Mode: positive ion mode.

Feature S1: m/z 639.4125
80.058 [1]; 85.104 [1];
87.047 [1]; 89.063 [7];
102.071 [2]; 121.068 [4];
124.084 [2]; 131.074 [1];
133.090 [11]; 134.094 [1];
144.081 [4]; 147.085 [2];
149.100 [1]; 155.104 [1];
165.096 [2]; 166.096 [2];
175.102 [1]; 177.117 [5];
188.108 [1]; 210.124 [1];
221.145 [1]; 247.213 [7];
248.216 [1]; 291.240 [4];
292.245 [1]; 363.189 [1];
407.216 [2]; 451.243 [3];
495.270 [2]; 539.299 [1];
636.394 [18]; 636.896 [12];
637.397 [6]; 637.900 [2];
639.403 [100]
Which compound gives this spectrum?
Ion formula probably C33H60NaO10+. A better scan would help confirm this. RT = 7.0 min

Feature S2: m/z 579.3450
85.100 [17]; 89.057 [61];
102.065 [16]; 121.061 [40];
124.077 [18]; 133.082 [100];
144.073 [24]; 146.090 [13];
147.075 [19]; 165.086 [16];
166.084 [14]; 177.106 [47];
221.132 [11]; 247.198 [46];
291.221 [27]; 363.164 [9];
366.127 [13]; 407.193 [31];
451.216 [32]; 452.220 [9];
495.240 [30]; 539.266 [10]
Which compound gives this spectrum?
Small ions: 147.075 C5H11N2O3+, 102.065 C3H8N3O+, 85.100 C6H13+. RT = 6.9 min

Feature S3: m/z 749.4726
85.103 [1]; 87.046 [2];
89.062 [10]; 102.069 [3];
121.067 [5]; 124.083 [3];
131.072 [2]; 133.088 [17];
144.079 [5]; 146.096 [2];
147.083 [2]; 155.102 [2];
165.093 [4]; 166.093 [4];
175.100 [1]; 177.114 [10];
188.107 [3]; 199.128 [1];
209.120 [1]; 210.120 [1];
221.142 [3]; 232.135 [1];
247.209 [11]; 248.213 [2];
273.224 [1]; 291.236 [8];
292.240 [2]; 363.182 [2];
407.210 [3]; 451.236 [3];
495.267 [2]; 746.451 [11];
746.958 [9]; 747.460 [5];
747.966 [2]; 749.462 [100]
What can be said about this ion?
Small ions: 89.062 C4H9O2+, 85.103 C6H13+. Possible markers: 89.062 (polyethylene glycol unit). RT = 6.9 min

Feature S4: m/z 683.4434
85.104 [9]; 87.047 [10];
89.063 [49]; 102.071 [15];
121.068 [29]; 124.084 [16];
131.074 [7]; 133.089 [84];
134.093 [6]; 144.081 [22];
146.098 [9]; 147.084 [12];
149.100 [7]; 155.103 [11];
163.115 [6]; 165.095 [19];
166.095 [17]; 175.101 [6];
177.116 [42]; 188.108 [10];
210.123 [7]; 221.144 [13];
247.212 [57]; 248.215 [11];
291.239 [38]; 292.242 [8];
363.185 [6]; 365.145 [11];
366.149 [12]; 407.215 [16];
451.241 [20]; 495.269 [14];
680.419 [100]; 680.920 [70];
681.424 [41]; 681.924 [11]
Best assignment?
Ion formula probably C35H64NaO11+. A better scan would help confirm this. RT = 7.0 min

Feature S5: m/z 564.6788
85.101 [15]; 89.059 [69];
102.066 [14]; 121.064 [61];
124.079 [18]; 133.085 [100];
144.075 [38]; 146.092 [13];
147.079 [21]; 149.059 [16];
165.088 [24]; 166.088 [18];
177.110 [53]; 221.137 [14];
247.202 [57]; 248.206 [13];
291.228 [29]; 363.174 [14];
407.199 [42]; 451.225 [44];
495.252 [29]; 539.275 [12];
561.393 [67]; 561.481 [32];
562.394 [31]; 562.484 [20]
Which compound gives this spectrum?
Small ions: 144.075 C5H10N3O2+, 89.059 C4H9O2+, 85.101 C6H13+. Possible markers: 89.059 (polyethylene glycol unit). RT = 6.9 min

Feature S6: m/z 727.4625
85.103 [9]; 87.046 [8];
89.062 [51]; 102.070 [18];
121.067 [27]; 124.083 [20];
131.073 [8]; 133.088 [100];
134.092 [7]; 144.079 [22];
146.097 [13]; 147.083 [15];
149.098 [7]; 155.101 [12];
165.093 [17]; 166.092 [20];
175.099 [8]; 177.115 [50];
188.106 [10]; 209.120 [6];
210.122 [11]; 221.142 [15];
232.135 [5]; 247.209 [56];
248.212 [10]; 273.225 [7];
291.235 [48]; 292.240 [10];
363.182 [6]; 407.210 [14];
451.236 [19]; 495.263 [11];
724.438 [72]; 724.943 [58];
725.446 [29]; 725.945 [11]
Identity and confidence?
Small ions: 89.062 C4H9O2+, 87.046 C4H7O2+, 85.103 C6H13+. Possible markers: 89.062 (polyethylene glycol unit). RT = 6.9 min

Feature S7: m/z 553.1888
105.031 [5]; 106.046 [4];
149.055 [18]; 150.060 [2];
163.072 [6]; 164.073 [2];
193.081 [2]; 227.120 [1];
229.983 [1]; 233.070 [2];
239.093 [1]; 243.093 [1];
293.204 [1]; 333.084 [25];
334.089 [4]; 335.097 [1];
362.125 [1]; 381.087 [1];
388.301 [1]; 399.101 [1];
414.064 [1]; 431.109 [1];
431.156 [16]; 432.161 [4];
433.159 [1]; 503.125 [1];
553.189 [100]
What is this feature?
Tentative formulas, best first: C25H34ClN4O6S+ (score 0.13, explains 97%). RT = 6.8 min

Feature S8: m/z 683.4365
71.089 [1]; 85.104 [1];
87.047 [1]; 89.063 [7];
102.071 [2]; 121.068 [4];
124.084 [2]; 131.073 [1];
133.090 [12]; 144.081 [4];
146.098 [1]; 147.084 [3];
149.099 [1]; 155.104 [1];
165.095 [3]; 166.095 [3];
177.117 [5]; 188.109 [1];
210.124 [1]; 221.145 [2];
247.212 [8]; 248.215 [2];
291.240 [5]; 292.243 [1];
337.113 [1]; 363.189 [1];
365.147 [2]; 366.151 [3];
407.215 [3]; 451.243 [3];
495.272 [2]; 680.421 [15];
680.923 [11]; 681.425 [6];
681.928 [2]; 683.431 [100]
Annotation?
Ion formula probably C35H64NaO11+. A better scan would help confirm this. RT = 7.0 min

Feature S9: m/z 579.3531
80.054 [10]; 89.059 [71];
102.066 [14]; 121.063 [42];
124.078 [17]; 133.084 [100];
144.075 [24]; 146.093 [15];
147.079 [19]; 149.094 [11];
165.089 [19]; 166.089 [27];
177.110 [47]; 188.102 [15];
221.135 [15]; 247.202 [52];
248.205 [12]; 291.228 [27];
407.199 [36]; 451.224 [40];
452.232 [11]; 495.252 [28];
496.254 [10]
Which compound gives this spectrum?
Small ions: 144.075 C5H10N3O2+, 89.059 C4H9O2+. Possible markers: 89.059 (polyethylene glycol unit). RT = 6.9 min

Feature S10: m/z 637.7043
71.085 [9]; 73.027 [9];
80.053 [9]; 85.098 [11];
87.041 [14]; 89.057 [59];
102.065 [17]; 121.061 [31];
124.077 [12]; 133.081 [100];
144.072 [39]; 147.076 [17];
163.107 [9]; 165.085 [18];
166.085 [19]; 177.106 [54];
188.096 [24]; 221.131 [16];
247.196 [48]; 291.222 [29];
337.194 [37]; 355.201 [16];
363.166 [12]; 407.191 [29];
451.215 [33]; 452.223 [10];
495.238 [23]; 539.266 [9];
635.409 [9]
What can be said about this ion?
Small ions: 163.107 C6H15N2O3+, 73.027 C3H5O2+, 71.085 C5H11+. RT = 6.9 min

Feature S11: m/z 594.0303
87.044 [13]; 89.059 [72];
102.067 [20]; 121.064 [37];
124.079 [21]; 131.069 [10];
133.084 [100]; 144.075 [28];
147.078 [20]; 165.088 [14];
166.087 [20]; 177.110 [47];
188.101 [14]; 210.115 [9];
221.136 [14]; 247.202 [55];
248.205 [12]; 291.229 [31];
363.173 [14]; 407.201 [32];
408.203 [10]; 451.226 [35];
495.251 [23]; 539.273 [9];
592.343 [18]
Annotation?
Small ions: 144.075 C5H10N3O2+, 89.059 C4H9O2+, 87.044 C4H7O2+. Possible markers: 89.059 (polyethylene glycol unit). RT = 6.9 min

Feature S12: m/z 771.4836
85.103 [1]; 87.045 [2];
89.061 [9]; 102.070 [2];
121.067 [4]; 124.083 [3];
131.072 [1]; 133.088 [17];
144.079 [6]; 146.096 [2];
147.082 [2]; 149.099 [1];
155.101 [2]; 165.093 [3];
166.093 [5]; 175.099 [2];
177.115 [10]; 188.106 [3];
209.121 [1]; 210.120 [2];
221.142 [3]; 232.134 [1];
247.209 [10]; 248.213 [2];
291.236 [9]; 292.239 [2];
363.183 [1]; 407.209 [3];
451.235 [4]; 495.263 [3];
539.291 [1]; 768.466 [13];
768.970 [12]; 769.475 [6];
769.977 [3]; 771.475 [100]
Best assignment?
Small ions: 89.061 C4H9O2+, 87.045 C4H7O2+, 85.103 C6H13+. Possible markers: 89.061 (polyethylene glycol unit). RT = 6.9 min

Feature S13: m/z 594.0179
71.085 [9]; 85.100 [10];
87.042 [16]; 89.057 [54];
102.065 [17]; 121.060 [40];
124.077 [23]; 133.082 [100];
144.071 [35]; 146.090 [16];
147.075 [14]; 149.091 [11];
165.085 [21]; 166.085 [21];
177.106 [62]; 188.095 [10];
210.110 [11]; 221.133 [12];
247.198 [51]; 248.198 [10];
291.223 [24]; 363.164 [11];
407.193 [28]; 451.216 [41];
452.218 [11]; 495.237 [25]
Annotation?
Small ions: 147.075 C5H11N2O3+, 85.100 C6H13+, 71.085 C5H11+. RT = 6.9 min

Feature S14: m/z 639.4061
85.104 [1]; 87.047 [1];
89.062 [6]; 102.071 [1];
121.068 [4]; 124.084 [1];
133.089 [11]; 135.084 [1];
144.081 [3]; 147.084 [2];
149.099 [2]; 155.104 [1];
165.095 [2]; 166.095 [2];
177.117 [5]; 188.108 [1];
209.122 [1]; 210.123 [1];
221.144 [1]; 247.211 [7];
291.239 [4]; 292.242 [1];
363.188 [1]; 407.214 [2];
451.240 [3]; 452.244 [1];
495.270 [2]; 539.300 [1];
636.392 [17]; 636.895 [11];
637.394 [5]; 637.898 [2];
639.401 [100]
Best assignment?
Ion formula probably C33H60NaO10+. A better scan would help confirm this. RT = 7.0 min

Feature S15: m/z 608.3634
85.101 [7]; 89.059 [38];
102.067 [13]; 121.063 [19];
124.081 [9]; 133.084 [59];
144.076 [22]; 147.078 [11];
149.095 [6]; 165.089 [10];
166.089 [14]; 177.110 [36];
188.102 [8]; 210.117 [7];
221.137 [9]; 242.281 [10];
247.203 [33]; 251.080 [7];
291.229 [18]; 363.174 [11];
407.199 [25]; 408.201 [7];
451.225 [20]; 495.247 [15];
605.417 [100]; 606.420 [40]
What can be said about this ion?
Small ions: 89.059 C4H9O2+, 85.101 C6H13+. Possible markers: 89.059 (polyethylene glycol unit). RT = 6.9 min

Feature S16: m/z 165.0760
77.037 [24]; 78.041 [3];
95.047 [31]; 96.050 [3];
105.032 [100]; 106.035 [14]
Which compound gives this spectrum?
Tentative formulas, best first: C7H9N4O+ (score 0.26, explains 71%). RT = 6.8 min

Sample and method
Source: Homo sapiens
Acquired on: maXis
Preparation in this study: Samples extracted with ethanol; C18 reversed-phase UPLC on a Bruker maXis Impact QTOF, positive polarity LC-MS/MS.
Clinical group: healthy late preterm infant
Method: C18 RP-UPLC maXis Impact positive mode
Material: oral cavity swab
Repository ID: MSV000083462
